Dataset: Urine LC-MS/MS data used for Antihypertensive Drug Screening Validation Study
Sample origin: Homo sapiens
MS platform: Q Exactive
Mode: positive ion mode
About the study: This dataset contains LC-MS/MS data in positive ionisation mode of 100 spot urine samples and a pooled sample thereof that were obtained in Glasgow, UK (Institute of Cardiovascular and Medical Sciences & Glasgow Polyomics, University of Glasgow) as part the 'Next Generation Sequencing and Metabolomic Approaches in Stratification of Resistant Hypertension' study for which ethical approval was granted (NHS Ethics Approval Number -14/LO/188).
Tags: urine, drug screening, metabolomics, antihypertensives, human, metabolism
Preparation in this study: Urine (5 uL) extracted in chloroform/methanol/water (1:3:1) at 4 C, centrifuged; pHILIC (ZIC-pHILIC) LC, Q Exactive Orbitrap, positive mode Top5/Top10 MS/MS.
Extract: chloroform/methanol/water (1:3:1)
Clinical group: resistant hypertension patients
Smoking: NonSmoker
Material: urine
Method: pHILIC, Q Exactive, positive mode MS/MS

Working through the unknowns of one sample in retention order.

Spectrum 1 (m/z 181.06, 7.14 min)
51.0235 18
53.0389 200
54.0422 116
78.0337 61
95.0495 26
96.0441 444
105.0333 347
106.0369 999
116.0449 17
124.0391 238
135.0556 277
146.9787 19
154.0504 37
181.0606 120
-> Fragments with one fitting formula: 124.0391 C6H6NO2+, 96.0441 C5H6NO+, 78.0337 C5H4N+, 53.0389 C4H5+. No confident formula. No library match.

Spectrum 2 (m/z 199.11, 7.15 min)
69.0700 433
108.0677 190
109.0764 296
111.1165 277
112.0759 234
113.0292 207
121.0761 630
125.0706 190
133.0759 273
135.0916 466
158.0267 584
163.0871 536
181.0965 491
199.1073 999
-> Fragments with one fitting formula: 133.0759 C8H9N2+, 121.0761 C7H9N2+, 111.1165 C8H15+, 109.0764 C6H9N2+, 69.0700 C5H9+. No confident formula. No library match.

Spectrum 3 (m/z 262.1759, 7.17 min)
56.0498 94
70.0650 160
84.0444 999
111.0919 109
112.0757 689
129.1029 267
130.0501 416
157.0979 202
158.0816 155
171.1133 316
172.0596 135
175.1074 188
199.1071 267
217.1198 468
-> Fragments with one fitting formula: 171.1133 C8H15N2O2+, 158.0816 C7H12NO3+, 130.0501 C5H8NO3+, 129.1029 C6H13N2O+, 112.0757 C6H10NO+, 111.0919 C6H11N2+, 84.0444 C4H6NO+, 70.0650 C4H8N+, 56.0498 C3H6N+. No confident formula. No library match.

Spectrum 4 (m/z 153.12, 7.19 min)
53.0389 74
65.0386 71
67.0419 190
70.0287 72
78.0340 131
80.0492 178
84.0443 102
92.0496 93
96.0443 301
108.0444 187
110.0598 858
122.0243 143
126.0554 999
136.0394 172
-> No confident formula. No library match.

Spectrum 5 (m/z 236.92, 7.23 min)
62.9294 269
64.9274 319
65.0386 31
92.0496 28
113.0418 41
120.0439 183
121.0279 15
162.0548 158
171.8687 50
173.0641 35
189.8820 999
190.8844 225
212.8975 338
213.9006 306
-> Reads as inorganic or metal-containing ion. Confidence 0.80.

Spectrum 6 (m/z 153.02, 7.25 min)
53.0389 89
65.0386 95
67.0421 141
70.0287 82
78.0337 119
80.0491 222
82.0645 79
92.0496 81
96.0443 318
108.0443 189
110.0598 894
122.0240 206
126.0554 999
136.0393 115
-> Fragments with one fitting formula: 92.0496 C6H6N+, 78.0337 C5H4N+, 65.0386 C5H5+. No confident formula. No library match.

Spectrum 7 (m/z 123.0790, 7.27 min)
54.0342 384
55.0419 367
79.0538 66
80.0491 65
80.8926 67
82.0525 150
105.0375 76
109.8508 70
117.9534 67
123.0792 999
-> Fragments with one fitting formula: 80.0491 C5H6N+, 79.0538 C6H7+, 54.0342 C3H4N+. No confident formula. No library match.

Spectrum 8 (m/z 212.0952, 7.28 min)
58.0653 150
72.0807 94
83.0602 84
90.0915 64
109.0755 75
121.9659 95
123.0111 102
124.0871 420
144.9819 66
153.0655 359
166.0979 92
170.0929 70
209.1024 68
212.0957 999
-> Fragments with one fitting formula: 124.0871 C6H10N3+, 109.0755 C6H9N2+, 90.0915 C4H12NO+, 83.0602 C4H7N2+, 72.0807 C4H10N+, 58.0653 C3H8N+. No confident formula. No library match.
